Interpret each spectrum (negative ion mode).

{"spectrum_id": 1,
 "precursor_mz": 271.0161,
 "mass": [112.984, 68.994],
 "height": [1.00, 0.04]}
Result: Reads as inorganic or metal-containing ion. Confidence 0.80. Eluted at 29.6 min. Collision energy 21.5.

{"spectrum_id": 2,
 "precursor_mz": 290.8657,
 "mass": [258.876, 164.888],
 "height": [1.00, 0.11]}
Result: Reads as inorganic or metal-containing ion. A better scan would help confirm this. Confidence 0.78. Eluted at 29.6 min. Collision energy 21.5.

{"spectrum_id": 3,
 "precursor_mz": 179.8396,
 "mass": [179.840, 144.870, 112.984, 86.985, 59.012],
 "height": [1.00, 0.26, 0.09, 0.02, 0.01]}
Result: Reads as inorganic or metal-containing ion. Confidence 0.80. Eluted at 29.6 min. Collision energy 21.5.

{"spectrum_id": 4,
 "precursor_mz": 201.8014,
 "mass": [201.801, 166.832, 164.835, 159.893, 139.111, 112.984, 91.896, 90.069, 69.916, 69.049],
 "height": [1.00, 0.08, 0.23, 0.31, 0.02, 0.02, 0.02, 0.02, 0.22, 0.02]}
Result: Reads as inorganic or metal-containing ion. Confidence 0.80. Eluted at 29.6 min. Collision energy 21.5.

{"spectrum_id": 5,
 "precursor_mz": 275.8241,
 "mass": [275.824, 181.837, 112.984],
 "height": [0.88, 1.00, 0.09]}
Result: Reads as inorganic or metal-containing ion. A better scan would help confirm this. Confidence 0.78. Eluted at 29.6 min. Collision energy 21.5.

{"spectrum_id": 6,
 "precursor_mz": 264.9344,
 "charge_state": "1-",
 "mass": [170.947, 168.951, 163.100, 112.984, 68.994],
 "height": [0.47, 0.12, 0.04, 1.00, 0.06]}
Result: Reads as inorganic or metal-containing ion. Confidence 0.80. Eluted at 29.6 min. Collision energy 21.5.

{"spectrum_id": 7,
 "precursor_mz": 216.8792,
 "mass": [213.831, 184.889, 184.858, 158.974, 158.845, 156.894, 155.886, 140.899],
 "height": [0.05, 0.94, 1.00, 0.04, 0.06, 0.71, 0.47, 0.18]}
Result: Reads as inorganic or metal-containing ion. Confidence 0.80. The spectrum may be mixed. Eluted at 29.6 min. Collision energy 21.5.

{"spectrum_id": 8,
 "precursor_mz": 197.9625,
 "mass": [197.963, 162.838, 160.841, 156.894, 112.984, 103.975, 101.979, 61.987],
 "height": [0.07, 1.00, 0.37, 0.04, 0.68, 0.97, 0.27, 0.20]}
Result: Reads as inorganic or metal-containing ion. Confidence 0.80. The spectrum may be mixed. Eluted at 29.7 min. Collision energy 21.5.

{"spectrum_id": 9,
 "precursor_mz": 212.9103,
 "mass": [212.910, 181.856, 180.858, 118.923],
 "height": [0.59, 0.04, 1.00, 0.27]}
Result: Reads as inorganic or metal-containing ion. Confidence 0.80. The spectrum may be mixed. Eluted at 29.7 min. Collision energy 21.5.

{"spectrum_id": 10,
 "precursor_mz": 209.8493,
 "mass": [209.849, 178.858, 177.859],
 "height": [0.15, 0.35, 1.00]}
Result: Reads as inorganic or metal-containing ion. Confidence 0.80. Eluted at 29.7 min. Collision energy 21.5.

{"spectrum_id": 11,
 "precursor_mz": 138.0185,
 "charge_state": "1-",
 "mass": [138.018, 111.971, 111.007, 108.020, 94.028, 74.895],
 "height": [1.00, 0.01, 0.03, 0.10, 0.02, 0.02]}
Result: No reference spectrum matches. No confident formula. Neutral losses: HCN to 111.007, CO2 to 94.028. Eluted at 29.7 min. Collision energy 21.5.

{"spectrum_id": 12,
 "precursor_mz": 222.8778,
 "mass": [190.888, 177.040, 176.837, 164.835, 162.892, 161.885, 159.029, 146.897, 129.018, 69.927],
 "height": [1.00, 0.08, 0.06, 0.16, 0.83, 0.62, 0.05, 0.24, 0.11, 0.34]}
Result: Reads as inorganic or metal-containing ion. Confidence 0.80. Eluted at 29.7 min. Collision energy 21.5.

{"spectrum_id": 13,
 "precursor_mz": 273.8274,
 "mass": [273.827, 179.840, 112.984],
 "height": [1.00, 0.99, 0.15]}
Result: Reads as inorganic or metal-containing ion. A better scan would help confirm this. Confidence 0.78. Eluted at 29.7 min. Collision energy 21.5.

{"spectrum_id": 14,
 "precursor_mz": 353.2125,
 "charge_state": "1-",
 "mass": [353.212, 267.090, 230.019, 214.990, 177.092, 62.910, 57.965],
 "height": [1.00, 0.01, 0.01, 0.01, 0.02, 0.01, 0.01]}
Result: Ion formula probably C23H29O3-. A better scan would help confirm this. Eluted at 29.7 min. Collision energy 21.5.

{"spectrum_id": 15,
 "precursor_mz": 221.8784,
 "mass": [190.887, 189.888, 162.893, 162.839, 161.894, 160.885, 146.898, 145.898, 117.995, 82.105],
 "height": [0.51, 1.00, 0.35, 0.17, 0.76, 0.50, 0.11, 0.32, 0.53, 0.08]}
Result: Reads as inorganic or metal-containing ion. Confidence 0.80. Eluted at 29.7 min. Collision energy 21.5.

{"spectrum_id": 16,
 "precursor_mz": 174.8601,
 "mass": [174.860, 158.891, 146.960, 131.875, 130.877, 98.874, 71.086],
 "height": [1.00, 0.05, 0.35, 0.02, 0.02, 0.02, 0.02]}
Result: Reads as inorganic or metal-containing ion. Confidence 0.80. The spectrum may be mixed. Eluted at 29.7 min. Collision energy 21.5.

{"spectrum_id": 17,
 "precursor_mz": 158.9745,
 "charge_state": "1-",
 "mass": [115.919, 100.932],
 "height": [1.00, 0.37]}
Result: Reads as inorganic or metal-containing ion. Confidence 0.80. Eluted at 29.7 min. Collision energy 21.5.

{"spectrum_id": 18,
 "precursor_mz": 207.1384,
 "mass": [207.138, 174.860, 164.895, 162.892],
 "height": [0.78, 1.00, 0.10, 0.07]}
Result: Ion formula C13H19O2-; adduct and structure open. May be an in-source fragment. The spectrum may be mixed. Eluted at 29.7 min. Collision energy 21.5.

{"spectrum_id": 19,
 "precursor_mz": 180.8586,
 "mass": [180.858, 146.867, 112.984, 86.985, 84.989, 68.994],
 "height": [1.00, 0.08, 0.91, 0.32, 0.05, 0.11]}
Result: Reads as inorganic or metal-containing ion. Confidence 0.80. The spectrum may be mixed. Eluted at 29.7 min. Collision energy 21.5.

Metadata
Sample origin: Solanum lycopersicum
Mass spectrometer: Thermo Q Exactive Plus Orbitrap
Extract: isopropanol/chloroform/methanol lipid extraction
Material: roots
Treatment: hypoxia (48 h waterlogging)
Strain: Moneymaker
Method: C30 reversed phase, negative mode
This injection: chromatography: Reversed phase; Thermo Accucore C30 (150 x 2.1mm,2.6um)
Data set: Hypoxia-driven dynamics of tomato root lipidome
